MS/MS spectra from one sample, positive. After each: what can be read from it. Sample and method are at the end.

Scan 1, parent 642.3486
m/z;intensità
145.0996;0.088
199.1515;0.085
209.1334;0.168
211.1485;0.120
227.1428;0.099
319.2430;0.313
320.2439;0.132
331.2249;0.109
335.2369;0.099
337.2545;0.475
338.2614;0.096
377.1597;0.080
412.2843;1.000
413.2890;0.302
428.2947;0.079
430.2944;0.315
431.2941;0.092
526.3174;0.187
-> [M+H]+ of C32H51NO12; a weak lead is CC(CCC(=O)NCC(=O)O)C1CCC2C3C(O)CC4CC(OC5OC(C(=O)O)C(O)C(O)C5O)CCC4(C)C3CC(O)C12C or something close to it. Class: Steroids and steroid derivatives. (p = 0.52). tR 3.9 min.
Assigned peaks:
- 412.2843 = C23H40O6+•
- 377.1597 = C20H25O7+
- 337.2545 = C24H33O+
- 319.2430 = C24H31+
- 211.1485 = C16H19+
- 209.1334 = C16H17+
Ranked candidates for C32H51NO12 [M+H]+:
- CC(CCC(=O)NCC(=O)O)C1CCC2C3C(O)CC4CC(OC5OC(C(=O)O)C(O)C(O)C5O)CCC4(C)C3CC(O)C12C, p=0.41
- CC(CCC(=O)NCC(=O)O)C1CCC2C3C(O)CC4CC(O)CCC4(C)C3CC(OC3OC(C(=O)O)C(O)C(O)C3O)C12C (in silico), p=0.04
- CC(CCC(=O)NCC(=O)O)C1CCC2C3CCC4CC(OC5OC(C(=O)O)C(O)C(O)C5O)CC(O)C4(C)C3CC(O)C12C, p=0.04
- something else, p=0.51

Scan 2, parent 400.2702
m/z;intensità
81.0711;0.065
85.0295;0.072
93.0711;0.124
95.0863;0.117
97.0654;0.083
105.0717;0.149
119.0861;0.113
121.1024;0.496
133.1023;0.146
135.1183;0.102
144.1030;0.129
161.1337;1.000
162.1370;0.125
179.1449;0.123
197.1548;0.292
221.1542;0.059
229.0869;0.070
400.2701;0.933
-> A weak lead: CAR 14:2;O2, C21H37NO6, [M+H]+. (p = 0.58). tR 4.0 min.
Assigned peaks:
- 400.2701 = precursor
- 221.1542 = C14H21O2+
- 197.1548 = C12H21O2+
- 179.1449 = C12H19O+
- 161.1337 = C12H17+
- 144.1030 = C7H14NO2+
- 135.1183 = C10H15+
- 133.1023 = C10H13+
- 121.1024 = C9H13+
- 119.0861 = C9H11+
- 105.0717 = C8H9+
- 97.0654 = C6H9O+
- 95.0863 = C7H11+
- 93.0711 = C7H9+
- 85.0295 = C4H5O2+
- 81.0711 = C6H9+

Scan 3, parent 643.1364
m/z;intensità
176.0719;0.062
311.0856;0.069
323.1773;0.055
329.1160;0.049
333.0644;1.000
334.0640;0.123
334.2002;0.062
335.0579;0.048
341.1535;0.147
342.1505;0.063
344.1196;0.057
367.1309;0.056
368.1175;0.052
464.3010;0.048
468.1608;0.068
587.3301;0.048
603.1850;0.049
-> Tentative composition C24H28N8NaO8S2+. A better scan would help confirm this. (p = 0.75). tR 3.9 min.

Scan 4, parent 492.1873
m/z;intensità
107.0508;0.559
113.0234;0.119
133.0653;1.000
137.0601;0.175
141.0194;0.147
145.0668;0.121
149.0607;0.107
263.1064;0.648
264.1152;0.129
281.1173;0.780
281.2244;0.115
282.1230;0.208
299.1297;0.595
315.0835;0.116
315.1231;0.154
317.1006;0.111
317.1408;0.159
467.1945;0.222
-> Likely Enterolactone 3'-glucuronide, O=C1OCC(Cc2cccc(O)c2)C1Cc1cccc(OC2OC(C(=O)O)C(O)C(O)C2O)c1 or a close isomer (C24H26O10, [M+NH4]+). Class: Lignan glycosides. (p = 0.83). tR 3.8 min.
Assigned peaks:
- 317.1408 = C18H21O5+
- 315.1231 = C18H19O5+
- 299.1297 = C18H19O4+
- 281.1173 = C18H17O3+
- 264.1152 = C18H16O2+•
- 149.0607 = C9H9O2+
- 145.0668 = C10H9O+
- 141.0194 = C6H5O4+
- 137.0601 = C8H9O2+
- 133.0653 = C9H9O+
- 113.0234 = C5H5O3+
- 107.0508 = C7H7O+
Ranked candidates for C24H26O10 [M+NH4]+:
- Enterolactone 3'-glucuronide, O=C1OCC(Cc2cccc(O)c2)C1Cc1cccc(OC2OC(C(=O)O)C(O)C(O)C2O)c1, p=0.39
- Enterolactone 3''-glucuronide, O=C1OCC(Cc2cccc(OC3OC(C(=O)O)C(O)C(O)C3O)c2)C1Cc1cccc(O)c1, p=0.19
- something else, p=0.42

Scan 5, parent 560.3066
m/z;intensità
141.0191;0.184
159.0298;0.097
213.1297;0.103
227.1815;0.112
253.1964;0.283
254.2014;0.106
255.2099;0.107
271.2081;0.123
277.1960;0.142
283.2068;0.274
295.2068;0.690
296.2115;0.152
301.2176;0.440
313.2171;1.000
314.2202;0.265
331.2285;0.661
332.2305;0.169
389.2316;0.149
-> Tentative composition C27H46NO11+. (p = 0.66). tR 4.1 min.
Assigned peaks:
- 331.2285 = C21H31O3+
- 301.2176 = C20H29O2+
- 295.2068 = C21H27O+
- 283.2068 = C20H27O+
- 277.1960 = C21H25+
- 271.2081 = C19H27O+
- 253.1964 = C19H25+
- 227.1815 = C17H23+
- 213.1297 = C15H17O+
- 159.0298 = C6H7O5+
- 141.0191 = C6H5O4+
Ranked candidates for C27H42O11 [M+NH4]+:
- CC12CCC(O)CC1CCC1C2C(O)CC2(C)C1CCC2(O)C(=O)COC1OC(C(=O)O)C(O)C(O)C1O, p=0.23
- CC12CCC(OC3OC(C(=O)O)C(O)C(O)C3O)CC1CCC1C2C(O)CC2(C)C1CCC2(O)C(=O)CO, p=0.05
- something else, p=0.72

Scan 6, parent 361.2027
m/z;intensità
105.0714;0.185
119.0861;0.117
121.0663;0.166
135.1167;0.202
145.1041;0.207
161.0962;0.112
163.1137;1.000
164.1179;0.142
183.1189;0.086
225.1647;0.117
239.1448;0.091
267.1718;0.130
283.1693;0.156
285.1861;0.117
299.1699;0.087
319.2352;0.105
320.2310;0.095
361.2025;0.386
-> Tentatively CC12CCC(=O)CC1=CCC1C2C(=O)CC2(C)C1CCC2(O)C(=O)CO (C21H28O5, [M+H]+). (p = 0.58). tR 4.2 min.
Assigned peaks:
- 361.2025 = precursor
- 285.1861 = C19H25O2+ (C2H4O3 lost)
- 283.1693 = C19H23O2+ (C2H6O3 lost)
- 239.1448 = C17H19O+
- 225.1647 = C17H21+
- 183.1189 = C14H15+
- 163.1137 = C11H15O+
- 161.0962 = C11H13O+
- 135.1167 = C10H15+
- 121.0663 = C8H9O+
- 119.0861 = C9H11+
- 105.0714 = C8H9+
Ranked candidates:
- CC12CCC(=O)CC1=CCC1C2C(=O)CC2(C)C1CCC2(O)C(=O)CO as [M+H]+, p=0.58
- CC12CCC(=O)CC1=CCC1C2C2CC3(C(O)O2)C(C(=O)CO)CCC13 as [M+H]+, p=0.04
- CC12C(=CC(=O)CC1O)CCC1C2C(O)CC2(C)C1CCC2(O)C(=O)CO as [M+H-H2O]+, p=0.03
- something else, p=0.35

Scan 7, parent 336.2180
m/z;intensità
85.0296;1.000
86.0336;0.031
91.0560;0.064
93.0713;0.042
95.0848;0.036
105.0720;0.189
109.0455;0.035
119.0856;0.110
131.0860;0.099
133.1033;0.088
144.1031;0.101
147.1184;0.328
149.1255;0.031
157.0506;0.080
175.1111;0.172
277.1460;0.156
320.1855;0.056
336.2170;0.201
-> A weak lead: CAR 12:4, C19H29NO4, [M+H]+. (p = 0.62). tR 4.3 min.
Assigned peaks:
- 336.2170 = precursor
- 277.1460 = C16H21O4+ (C3H9N lost)
- 157.0506 = C7H9O4+
- 147.1184 = C11H15+
- 144.1031 = C7H14NO2+
- 133.1033 = C10H13+
- 131.0860 = C10H11+
- 119.0856 = C9H11+
- 93.0713 = C7H9+
- 91.0560 = C7H7+
- 85.0296 = C4H5O2+

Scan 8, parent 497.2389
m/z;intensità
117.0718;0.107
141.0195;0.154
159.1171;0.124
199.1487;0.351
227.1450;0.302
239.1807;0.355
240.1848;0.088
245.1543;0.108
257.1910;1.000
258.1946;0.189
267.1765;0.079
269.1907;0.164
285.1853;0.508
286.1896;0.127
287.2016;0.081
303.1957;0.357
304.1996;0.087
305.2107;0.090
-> C25H37O10+; most likely C25H36O10 as [M+H]+. No structure assigned. (p = 0.87). tR 3.9 min.
Assigned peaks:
- 303.1957 = C19H27O3+
- 287.2016 = C19H27O2+
- 285.1853 = C19H25O2+
- 269.1907 = C19H25O+
- 267.1765 = C19H23O+
- 257.1910 = C18H25O+
- 245.1543 = C16H21O2+
- 239.1807 = C18H23+
- 227.1450 = C16H19O+
- 199.1487 = C15H19+
- 159.1171 = C12H15+
- 141.0195 = C6H5O4+
- 117.0718 = C9H9+

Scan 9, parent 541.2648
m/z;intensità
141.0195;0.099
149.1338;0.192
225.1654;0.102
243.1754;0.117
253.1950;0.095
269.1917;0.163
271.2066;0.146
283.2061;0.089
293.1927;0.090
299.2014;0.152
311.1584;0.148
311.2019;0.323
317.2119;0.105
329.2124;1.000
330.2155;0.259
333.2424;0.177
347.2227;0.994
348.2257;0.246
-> [M+H]+ of C27H40O11; a weak lead is CC12CCC(OC3OC(C(=O)O)C(O)C(O)C3O)CC1CCC1C2C(=O)CC2(C)C1CCC2(O)C(=O)CO or something close to it. Class: Steroids and steroid derivatives. (p = 0.51). tR 4.1 min.
Assigned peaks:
- 347.2227 = C21H31O4+
- 329.2124 = C21H29O3+
- 317.2119 = C20H29O3+
- 311.2019 = C21H27O2+
- 299.2014 = C20H27O2+
- 293.1927 = C21H25O+
- 283.2061 = C20H27O+
- 271.2066 = C19H27O+
- 269.1917 = C19H25O+
- 243.1754 = C17H23O+
- 225.1654 = C17H21+
- 149.1338 = C11H17+
- 141.0195 = C6H5O4+
Ranked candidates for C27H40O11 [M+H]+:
- CC12CCC(OC3OC(C(=O)O)C(O)C(O)C3O)CC1CCC1C2C(=O)CC2(C)C1CCC2(O)C(=O)CO, p=0.33
- CC12CCC(O)CC1CCC1C2C(=O)CC2(C)C1CCC2(O)C(=O)COC1OC(C(=O)O)C(O)C(O)C1O, p=0.23
- something else, p=0.44

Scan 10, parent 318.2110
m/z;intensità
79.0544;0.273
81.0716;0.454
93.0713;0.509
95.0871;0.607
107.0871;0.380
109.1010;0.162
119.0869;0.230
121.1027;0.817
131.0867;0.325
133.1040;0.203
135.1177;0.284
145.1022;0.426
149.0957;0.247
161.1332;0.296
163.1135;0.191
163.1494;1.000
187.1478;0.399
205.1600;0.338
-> Tentative composition C16H32NO3S+. (p = 0.50). tR 4.1 min.
Assigned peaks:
- 205.1600 = C14H21O+
- 163.1494 = C12H19+
- 163.1135 = C11H15O+
- 161.1332 = C12H17+
- 145.1022 = C11H13+
- 135.1177 = C10H15+
- 131.0867 = C10H11+
- 121.1027 = C9H13+
- 119.0869 = C9H11+
- 109.1010 = C8H13+
- 107.0871 = C8H11+
- 95.0871 = C7H11+
- 93.0713 = C7H9+
- 81.0716 = C6H9+
- 79.0544 = C6H7+

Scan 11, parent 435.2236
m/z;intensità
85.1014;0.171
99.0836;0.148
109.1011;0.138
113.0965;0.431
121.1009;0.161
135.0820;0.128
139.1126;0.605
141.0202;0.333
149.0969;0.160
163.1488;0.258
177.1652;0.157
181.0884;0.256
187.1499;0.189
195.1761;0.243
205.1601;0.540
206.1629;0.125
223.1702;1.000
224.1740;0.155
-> C20H35O10+; most likely C20H34O10 as [M+H]+. No structure assigned. (p = 0.88). tR 4.1 min.
Assigned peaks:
- 223.1702 = C14H23O2+
- 205.1601 = C14H21O+
- 195.1761 = C13H23O+
- 187.1499 = C14H19+
- 181.0884 = C10H13O3+
- 177.1652 = C13H21+
- 163.1488 = C12H19+
- 149.0969 = C10H13O+
- 141.0202 = C6H5O4+
- 139.1126 = C9H15O+
- 135.0820 = C9H11O+
- 121.1009 = C9H13+
- 113.0965 = C7H13O+
- 109.1011 = C8H13+
- 85.1014 = C6H13+

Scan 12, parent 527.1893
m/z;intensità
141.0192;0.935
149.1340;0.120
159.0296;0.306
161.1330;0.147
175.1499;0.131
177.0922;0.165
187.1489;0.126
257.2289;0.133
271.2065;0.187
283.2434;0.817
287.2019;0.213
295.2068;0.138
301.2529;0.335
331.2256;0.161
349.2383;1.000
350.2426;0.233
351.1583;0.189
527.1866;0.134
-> Tentative composition C26H32NaO10+. A better scan would help confirm this. (p = 0.70). tR 4.0 min.
Assigned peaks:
- 527.1866 = precursor
- 351.1583 = C20H24NaO4+
- 257.2289 = C19H29+
- 187.1489 = C14H19+
- 177.0922 = C11H13O2+
- 175.1499 = C13H19+
- 161.1330 = C12H17+
- 159.0296 = C6H7O5+
- 149.1340 = C11H17+
- 141.0192 = C6H5O4+

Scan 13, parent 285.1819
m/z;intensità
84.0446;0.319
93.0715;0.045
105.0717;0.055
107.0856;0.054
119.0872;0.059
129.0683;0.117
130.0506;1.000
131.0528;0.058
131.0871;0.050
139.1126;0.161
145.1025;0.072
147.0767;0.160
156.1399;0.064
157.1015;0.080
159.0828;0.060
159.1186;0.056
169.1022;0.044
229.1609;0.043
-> C14H25N2O4+; most likely C14H24N2O4 as [M+H]+. No structure assigned. Class: Carboxylic acids and derivatives. (p = 0.72). tR 4.1 min.
Assigned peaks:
- 169.1022 = C13H13+
- 159.1186 = C12H15+
- 159.0828 = C11H11O+
- 157.1015 = C12H13+
- 156.1399 = C9H18NO+
- 147.0767 = C5H11N2O3+
- 145.1025 = C11H13+
- 139.1126 = C9H15O+
- 131.0871 = C10H11+
- 130.0506 = C5H8NO3+
- 119.0872 = C9H11+
- 107.0856 = C8H11+
- 105.0717 = C8H9+
- 93.0715 = C7H9+
- 84.0446 = C4H6NO+

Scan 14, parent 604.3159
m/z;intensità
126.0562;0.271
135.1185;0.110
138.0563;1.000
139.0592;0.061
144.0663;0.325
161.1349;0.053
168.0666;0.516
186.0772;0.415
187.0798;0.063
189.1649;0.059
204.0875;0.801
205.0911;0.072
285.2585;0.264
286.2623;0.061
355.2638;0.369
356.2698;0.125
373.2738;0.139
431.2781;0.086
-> Low-mass fragments fit 161.1349 C12H17+, 144.0663 C6H10NO3+, 135.1185 C10H15+. tR 4.1 min.

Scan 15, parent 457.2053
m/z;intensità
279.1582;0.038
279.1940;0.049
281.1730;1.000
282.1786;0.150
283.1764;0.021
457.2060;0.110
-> C20H34NaO10+; most likely C20H34O10 as [M+Na]+. No structure assigned. This ion alone may not settle the call. (p = 0.85). tR 4.1 min.
Assigned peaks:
- 457.2060 = precursor
- 281.1730 = C14H26NaO4+
- 279.1940 = C15H28NaO3+

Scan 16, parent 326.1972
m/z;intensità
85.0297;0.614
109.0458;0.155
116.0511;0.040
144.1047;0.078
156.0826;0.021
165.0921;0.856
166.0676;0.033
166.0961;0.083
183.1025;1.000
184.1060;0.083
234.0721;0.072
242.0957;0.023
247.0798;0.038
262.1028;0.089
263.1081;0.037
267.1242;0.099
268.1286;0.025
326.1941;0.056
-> Tentative composition C17H28NO5+. (p = 0.88). tR 4.3 min.
Assigned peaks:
- 267.1242 = C14H19O5+ (C3H9N lost)
- 183.1025 = C10H15O3+
- 165.0921 = C10H13O2+
- 116.0511 = C8H6N+
- 85.0297 = C4H5O2+

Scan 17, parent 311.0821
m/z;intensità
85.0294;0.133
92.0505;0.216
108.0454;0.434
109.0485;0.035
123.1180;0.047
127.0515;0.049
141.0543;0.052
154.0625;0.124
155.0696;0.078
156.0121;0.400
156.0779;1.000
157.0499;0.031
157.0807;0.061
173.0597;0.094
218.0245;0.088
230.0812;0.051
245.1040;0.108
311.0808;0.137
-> Likely Sulfadimethoxine, COc1cc(NS(=O)(=O)c2ccc(N)cc2)nc(OC)n1 (C12H14N4O4S, [M+H]+). Class: Benzene and substituted derivatives. (p = 0.78). tR 3.9 min.
Assigned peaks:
- 311.0808 = precursor
- 245.1040 = C12H13N4O2+ (H2O2S lost)
- 218.0245 = C6H8N3O4S+ from *S(=O)(=O)Nc1cc(OC)nc(OC)n1
- 156.0779 = C6H10N3O2+ from *Nc1cc(OC)nc(OC)n1
- 156.0121 = C6H6NO2S+ from *S(=O)(=O)c1ccc(N)cc1
- 154.0625 = C6H8N3O2+ from *Nc1cc(OC)nc(OC)n1
- 127.0515 = C5H7N2O2+
- 123.1180 = C9H15+
- 108.0454 = C6H6NO+
- 92.0505 = C6H6N+ from *c1ccc(N)cc1
- 85.0294 = C4H5O2+
Ranked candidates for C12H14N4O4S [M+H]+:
- Sulfadimethoxine, COc1cc(NS(=O)(=O)c2ccc(N)cc2)nc(OC)n1, p=0.78
- sulphamoprine, COc1cc(OC)nc(NS(=O)(=O)c2ccc(N)cc2)n1, p=0.09
- Sulfadoxine, COc1ncnc(NS(=O)(=O)c2ccc(N)cc2)c1OC, p=0.05
- something else, p=0.08

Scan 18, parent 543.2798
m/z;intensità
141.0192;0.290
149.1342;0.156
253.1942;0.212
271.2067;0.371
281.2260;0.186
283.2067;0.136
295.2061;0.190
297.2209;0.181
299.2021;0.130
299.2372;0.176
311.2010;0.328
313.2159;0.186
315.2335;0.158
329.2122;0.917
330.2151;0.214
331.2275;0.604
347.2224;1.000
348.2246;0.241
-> C27H43O11+; most likely C27H42O11 as [M+H]+. No structure assigned. (p = 0.72). tR 4.0 min.
Assigned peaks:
- 347.2224 = C21H31O4+
- 331.2275 = C21H31O3+
- 329.2122 = C21H29O3+
- 315.2335 = C21H31O2+
- 299.2372 = C21H31O+
- 299.2021 = C20H27O2+
- 295.2061 = C21H27O+
- 283.2067 = C20H27O+
- 271.2067 = C19H27O+
- 149.1342 = C11H17+
- 141.0192 = C6H5O4+
Ranked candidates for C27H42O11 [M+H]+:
- Cortolone-3-glucuronide, CC12CC(OC3OC(C(=O)O)C(O)C(O)C3O)CCC1CCC1C2C(=O)CC2(C)C1CCC2(O)C(O)CO, p=0.27
- CC12CCC(O)CC1CCC1C2C(O)CC2(C)C1CCC2(O)C(=O)COC1OC(C(=O)O)C(O)C(O)C1O, p=0.10
- CC12CCC(OC3OC(C(=O)O)C(O)C(O)C3O)CC1CCC1C2C(=O)CC2(C)C1CCC2(O)C(O)CO, p=0.09
- CC12CCC(O)CC1CCC1C2C(=O)CC2(C)C1CCC2(OC(=O)C(O)C(O)C(O)C(O)CO)C(=O)CO, p=0.05
- something else, p=0.49

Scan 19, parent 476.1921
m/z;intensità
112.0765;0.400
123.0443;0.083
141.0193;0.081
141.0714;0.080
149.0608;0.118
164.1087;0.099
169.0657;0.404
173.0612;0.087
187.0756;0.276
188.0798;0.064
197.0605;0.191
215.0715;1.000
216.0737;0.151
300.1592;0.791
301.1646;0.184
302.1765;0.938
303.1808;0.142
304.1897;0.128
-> Tentative composition C24H30NO9+. (p = 0.59). tR 4.3 min.
Assigned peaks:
- 302.1765 = C18H24NO3+
- 300.1592 = C15H24O6+•
- 215.0715 = C13H11O3+
- 197.0605 = C13H9O2+
- 187.0756 = C12H11O2+
- 173.0612 = C11H9O2+
- 169.0657 = C12H9O+
- 164.1087 = C10H14NO+
- 149.0608 = C9H9O2+
- 141.0714 = C11H9+
- 141.0193 = C6H5O4+
- 123.0443 = C7H7O2+
- 112.0765 = C6H10NO+

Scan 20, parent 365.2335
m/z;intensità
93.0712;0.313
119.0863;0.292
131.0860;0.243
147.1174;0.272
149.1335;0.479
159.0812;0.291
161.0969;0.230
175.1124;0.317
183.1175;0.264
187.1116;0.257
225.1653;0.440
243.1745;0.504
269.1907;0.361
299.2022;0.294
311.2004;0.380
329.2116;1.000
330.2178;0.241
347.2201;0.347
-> [M+H]+ of C21H32O5; a weak lead is Tetrahydrocortisone, CC12CCC(O)CC1CCC1C2C(=O)CC2(C)C1CCC2(O)C(=O)CO or something close to it. Class: Steroids and steroid derivatives. (p = 0.62). tR 4.0 min.
Assigned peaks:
- 329.2116 = C21H29O3+ (2 H2O lost)
- 299.2022 = C20H27O2+ (CH6O3 lost)
- 269.1907 = C19H25O+ (C2H8O4 lost)
- 243.1745 = C17H23O+
- 183.1175 = C14H15+
- 175.1124 = C12H15O+
- 161.0969 = C11H13O+
- 159.0812 = C11H11O+
- 149.1335 = C11H17+
- 147.1174 = C11H15+
- 131.0860 = C10H11+
- 119.0863 = C9H11+
- 93.0712 = C7H9+
Ranked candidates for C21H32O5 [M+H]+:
- Tetrahydrocortisone, CC12CCC(O)CC1CCC1C2C(=O)CC2(C)C1CCC2(O)C(=O)CO, p=0.42
- 18-Hydroxy-11-dehydrotetrahydrocorticosterone, CC12CCC(O)CC1CCC1C2C(=O)CC2(CO)C(C(=O)CO)CCC12, p=0.09
- CC12C=CC(=O)CC1CCC1C2CCC2(C)C1C(O)CC2(O)C(O)CO, p=0.04
- CC12C(=CC(=O)CC1O)CCC1C2CCC2(C)C1CCC2(O)C(O)CO, p=0.04
- something else, p=0.41

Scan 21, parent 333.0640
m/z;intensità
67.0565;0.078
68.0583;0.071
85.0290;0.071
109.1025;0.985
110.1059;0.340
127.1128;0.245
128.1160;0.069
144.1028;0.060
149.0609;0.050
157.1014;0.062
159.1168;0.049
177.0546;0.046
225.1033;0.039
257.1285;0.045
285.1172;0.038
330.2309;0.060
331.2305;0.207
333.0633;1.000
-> Likely Sulfadimethoxine, COc1cc(NS(=O)(=O)c2ccc(N)cc2)nc(OC)n1 (C12H14N4O4S, [M+Na]+). Class: Benzene and substituted derivatives. This ion alone may not settle the call. (p = 0.74). tR 3.9 min.
Assigned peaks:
- 333.0633 = precursor
- 149.0609 = C9H9O2+
- 109.1025 = C8H13+
- 85.0290 = C4H5O2+

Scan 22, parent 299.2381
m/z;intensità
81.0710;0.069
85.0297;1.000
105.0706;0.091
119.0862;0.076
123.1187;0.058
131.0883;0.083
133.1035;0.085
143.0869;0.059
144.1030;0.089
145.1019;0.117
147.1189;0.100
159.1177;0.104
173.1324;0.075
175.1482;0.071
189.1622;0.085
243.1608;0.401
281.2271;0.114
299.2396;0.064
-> Tentative composition C21H31O+. Some main peaks are unassigned, so the spectrum may be mixed. tR 4.3 min.

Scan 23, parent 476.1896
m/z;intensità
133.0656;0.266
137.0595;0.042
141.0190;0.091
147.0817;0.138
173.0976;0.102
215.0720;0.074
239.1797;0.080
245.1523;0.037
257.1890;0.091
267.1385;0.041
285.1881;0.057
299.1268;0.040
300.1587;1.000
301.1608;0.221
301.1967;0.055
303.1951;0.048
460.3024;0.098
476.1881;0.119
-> Tentative composition C22H31NNaO9+. This ion alone may not settle the call. (p = 0.52). tR 3.9 min.
Assigned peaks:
- 476.1881 = precursor
- 303.1951 = C17H28NaO3+
- 300.1587 = C16H23NNaO3+
- 285.1881 = C19H25O2+
- 257.1890 = C16H26NaO+
- 215.0720 = C13H11O3+
- 173.0976 = C12H13O+
- 147.0817 = C10H11O+
- 141.0190 = C6H5O4+
- 137.0595 = C6H10NaO2+
- 133.0656 = C9H9O+

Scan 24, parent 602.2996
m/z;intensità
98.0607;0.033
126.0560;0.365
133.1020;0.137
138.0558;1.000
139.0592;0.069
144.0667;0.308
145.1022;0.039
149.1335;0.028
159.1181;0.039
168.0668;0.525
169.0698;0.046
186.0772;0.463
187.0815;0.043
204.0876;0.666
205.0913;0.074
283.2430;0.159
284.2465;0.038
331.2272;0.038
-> Tentative composition C29H48NO10S+. (p = 0.61). tR 3.9 min.
Assigned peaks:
- 283.2430 = C21H31+
- 204.0876 = C8H14NO5+
- 186.0772 = C8H12NO4+
- 168.0668 = C8H10NO3+
- 144.0667 = C6H10NO3+
- 138.0558 = C7H8NO2+
- 133.1020 = C10H13+
- 126.0560 = C6H8NO2+

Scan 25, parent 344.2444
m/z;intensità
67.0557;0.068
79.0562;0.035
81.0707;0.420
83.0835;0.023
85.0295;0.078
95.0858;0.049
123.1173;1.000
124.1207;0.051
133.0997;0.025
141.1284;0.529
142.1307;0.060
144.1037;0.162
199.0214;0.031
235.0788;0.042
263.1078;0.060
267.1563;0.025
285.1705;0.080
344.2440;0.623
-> C18H34NO5+; most likely C18H33NO5 as [M+H]+. No structure assigned. (p = 0.85). tR 4.3 min.
Assigned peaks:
- 344.2440 = precursor
- 285.1705 = C15H25O5+ (C3H9N lost)
- 144.1037 = C7H14NO2+
- 141.1284 = C9H17O+
- 123.1173 = C9H15+
- 95.0858 = C7H11+
- 85.0295 = C4H5O2+
- 81.0707 = C6H9+
- 67.0557 = C5H7+

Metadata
Organism: Homo sapiens
Instrument: maXis
Clinical group: pregnant
Material: urine
Method: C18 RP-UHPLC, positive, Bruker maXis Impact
Treatment: after probiotic supplement
Data set: Seed - Probiotic Supplement During Pregnancy
Keywords: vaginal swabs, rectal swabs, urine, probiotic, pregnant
